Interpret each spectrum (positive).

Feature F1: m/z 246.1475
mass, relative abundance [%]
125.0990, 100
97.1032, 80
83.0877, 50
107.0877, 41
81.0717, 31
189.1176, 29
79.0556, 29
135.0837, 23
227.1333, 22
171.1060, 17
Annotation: By mass alone: 97.1032 C7H13+, 81.0717 C6H9+, 79.0556 C6H7+. Elutes at 3.4 min.

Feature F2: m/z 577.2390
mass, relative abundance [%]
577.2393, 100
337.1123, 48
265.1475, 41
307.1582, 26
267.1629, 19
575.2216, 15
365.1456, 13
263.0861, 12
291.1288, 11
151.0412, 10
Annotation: Formula candidates: C27H37N4O8S+ 0.12. Elutes at 3.5 min.

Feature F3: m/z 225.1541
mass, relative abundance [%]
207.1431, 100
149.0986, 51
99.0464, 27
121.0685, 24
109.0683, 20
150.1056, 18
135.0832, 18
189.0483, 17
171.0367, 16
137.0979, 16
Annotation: Neutral losses: H2O to 207.1431. Elutes at 3.5 min.

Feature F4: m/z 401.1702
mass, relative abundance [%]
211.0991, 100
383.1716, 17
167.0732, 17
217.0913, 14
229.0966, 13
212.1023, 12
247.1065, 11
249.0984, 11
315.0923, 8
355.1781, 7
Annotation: Formula candidates: C21H25N2O6+ 0.37. Elutes at 3.5 min.

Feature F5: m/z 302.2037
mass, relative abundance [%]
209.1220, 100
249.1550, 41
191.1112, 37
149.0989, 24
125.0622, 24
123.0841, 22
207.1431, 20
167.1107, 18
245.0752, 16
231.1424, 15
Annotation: No confident match or formula. Elutes at 3.6 min.

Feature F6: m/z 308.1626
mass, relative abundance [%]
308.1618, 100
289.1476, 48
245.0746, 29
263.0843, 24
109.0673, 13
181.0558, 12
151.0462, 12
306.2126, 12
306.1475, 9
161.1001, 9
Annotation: Not annotated. Elutes at 3.6 min.

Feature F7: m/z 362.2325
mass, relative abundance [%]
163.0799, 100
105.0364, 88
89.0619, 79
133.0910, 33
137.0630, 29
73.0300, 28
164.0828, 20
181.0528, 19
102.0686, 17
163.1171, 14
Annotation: By mass alone: 73.0300 C3H5O2+. Elutes at 3.6 min.

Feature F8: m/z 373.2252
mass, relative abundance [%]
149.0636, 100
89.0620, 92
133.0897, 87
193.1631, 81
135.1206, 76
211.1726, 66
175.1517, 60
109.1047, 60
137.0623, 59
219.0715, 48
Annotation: Best ion formula, uncertain: C19H33O7+. Much of the strong signal is not assigned to this ion. Elutes at 3.6 min.

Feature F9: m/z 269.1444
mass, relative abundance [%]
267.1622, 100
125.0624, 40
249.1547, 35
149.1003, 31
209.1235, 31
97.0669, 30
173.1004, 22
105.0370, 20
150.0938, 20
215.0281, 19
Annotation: Neutral losses: C2H4O2 to 209.1235. Elutes at 3.6 min.

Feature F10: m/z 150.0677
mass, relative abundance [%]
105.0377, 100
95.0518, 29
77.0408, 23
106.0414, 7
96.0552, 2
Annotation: Best ion formula, uncertain: C7H8N3O+. A better scan would help confirm this. Much of the strong signal is not assigned to this ion. Elutes at 3.7 min.

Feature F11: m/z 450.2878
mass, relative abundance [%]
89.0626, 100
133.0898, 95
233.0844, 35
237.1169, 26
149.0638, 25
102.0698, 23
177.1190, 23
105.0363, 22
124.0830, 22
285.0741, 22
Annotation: Unknown. Elutes at 3.8 min.

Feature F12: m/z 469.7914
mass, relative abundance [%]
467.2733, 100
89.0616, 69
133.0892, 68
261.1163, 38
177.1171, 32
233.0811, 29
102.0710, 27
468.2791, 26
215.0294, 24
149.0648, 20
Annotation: By mass alone: 89.0616 C4H9O2+. Commonly read as 89.0616 (polyethylene glycol unit), though other structures fit. Elutes at 3.8 min.

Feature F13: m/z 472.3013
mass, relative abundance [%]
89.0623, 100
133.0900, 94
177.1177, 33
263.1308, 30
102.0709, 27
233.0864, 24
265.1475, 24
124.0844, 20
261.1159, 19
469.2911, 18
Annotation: Unknown. Elutes at 3.9 min.

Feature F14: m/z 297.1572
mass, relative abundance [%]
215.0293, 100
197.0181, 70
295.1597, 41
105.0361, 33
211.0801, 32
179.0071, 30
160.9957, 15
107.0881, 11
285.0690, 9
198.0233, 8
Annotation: Best ion formula, uncertain: C18H21N2O2+. A better scan would help confirm this. Much of the strong signal is not assigned to this ion. Elutes at 3.9 min.

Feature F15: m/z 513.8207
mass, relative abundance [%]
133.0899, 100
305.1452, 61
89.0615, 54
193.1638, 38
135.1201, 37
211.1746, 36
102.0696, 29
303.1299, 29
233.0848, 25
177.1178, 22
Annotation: By mass alone: 89.0615 C4H9O2+. Commonly read as 89.0615 (polyethylene glycol unit), though other structures fit. Elutes at 3.9 min.

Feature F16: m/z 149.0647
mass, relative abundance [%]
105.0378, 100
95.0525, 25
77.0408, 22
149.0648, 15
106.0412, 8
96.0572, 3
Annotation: Formula candidates: C6H13O2S+ 0.20. Elutes at 4.0 min.

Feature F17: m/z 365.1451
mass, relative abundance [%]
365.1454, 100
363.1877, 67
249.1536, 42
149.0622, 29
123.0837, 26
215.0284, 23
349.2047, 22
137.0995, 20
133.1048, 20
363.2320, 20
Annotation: No confident match or formula. Elutes at 4.2 min.

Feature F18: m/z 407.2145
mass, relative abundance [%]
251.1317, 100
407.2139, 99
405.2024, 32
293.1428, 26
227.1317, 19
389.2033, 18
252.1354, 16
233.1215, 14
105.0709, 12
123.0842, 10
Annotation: Neutral losses: H2O to 389.2033. Formula candidates: C22H29F2N2O3+ 0.85. The first would be C22H28F2N2O3 as [M+H]+. Elutes at 4.2 min.

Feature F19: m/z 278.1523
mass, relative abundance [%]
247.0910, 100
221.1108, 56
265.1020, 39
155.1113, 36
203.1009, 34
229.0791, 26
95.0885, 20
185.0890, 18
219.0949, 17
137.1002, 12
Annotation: Composition C17H21NNaO+; not identified further. Another ion of the same compound would help confirm this. Much of the strong signal is not assigned to this ion. Elutes at 4.2 min.

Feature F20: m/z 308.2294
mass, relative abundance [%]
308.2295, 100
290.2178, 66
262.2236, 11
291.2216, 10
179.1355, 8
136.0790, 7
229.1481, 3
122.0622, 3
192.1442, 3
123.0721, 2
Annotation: Neutral losses: H2O to 290.2178, CH2O2 to 262.2236. Elutes at 4.2 min.

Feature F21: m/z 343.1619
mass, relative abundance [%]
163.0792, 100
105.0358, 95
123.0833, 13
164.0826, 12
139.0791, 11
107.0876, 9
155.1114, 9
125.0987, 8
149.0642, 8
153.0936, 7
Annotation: By mass alone: 107.0876 C8H11+. Elutes at 4.3 min.

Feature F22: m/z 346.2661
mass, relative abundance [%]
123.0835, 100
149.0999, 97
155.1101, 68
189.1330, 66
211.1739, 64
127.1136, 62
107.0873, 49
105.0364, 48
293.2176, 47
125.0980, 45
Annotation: By mass alone: 127.1136 C8H15O+, 125.0980 C8H13O+, 107.0873 C8H11+. Elutes at 4.3 min.

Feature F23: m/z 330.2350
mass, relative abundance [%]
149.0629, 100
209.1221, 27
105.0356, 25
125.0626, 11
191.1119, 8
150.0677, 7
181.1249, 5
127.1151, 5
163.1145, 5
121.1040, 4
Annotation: Best ion formula, uncertain: C16H32N3O4+. The call may need more than this one scan. Much of the strong signal is not assigned to this ion. Elutes at 4.4 min.

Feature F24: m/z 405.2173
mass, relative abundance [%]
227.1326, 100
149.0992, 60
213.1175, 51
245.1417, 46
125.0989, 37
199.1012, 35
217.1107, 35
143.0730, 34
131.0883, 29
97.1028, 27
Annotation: Best ion formula, uncertain: C19H33O9+. A better scan would help confirm this. Much of the strong signal is not assigned to this ion. Elutes at 4.4 min.

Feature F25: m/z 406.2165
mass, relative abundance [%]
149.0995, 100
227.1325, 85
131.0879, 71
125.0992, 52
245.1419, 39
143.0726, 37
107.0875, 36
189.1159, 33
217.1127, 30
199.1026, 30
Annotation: By mass alone: 107.0875 C8H11+. Elutes at 4.4 min.

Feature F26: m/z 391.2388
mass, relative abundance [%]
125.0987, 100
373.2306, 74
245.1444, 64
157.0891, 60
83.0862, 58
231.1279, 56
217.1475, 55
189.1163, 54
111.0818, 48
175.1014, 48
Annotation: Neutral losses: H2O to 373.2306. By mass alone: 83.0862 C6H11+. Elutes at 4.4 min.

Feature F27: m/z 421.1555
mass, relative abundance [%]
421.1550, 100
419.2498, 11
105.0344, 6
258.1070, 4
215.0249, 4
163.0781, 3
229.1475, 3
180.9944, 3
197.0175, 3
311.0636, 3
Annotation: Not annotated. Elutes at 4.5 min.

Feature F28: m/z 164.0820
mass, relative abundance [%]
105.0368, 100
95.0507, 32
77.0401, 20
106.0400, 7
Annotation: Best ion formula, uncertain: C8H10N3O+. Much of the strong signal is not assigned to this ion. Elutes at 4.5 min.

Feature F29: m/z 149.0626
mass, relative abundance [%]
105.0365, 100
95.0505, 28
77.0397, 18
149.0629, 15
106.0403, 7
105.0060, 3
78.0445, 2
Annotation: Formula candidates: C6H13O2S+ 0.61. Under C6H13O2S+: main product ions: 105.0365 C4H9OS+, 95.0505 C6H7O+, 77.0397 C6H5+. Elutes at 4.6 min.

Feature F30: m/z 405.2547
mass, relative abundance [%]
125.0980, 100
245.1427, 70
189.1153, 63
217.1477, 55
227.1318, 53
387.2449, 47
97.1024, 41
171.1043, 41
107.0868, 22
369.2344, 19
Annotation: Best ion formula, uncertain: C20H37O8+. Elutes at 4.7 min.

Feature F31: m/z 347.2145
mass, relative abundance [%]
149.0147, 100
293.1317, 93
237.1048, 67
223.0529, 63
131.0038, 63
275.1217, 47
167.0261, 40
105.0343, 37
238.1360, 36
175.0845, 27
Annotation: Unknown. Elutes at 4.8 min.

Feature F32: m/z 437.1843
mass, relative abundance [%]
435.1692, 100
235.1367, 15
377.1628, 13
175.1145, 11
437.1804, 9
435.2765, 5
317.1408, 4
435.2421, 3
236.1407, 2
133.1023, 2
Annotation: Best ion formula, uncertain: C20H30NaO9+. A better scan would help confirm this. Much of the strong signal is not assigned to this ion. Elutes at 4.8 min.

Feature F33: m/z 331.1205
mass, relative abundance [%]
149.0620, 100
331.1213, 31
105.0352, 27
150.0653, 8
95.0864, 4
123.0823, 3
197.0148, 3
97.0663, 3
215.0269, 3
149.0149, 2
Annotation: Best ion formula, uncertain: C18H19O6+. A better scan would help confirm this. Much of the strong signal is not assigned to this ion. Elutes at 4.8 min.

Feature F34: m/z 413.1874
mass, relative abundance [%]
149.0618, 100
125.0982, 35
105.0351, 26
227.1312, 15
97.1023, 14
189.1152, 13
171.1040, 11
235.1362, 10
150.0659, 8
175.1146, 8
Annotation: By mass alone: 125.0982 C8H13O+, 97.1023 C7H13+. Elutes at 4.8 min.

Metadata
Organism: Homo sapiens
Instrument: maXis
Preparation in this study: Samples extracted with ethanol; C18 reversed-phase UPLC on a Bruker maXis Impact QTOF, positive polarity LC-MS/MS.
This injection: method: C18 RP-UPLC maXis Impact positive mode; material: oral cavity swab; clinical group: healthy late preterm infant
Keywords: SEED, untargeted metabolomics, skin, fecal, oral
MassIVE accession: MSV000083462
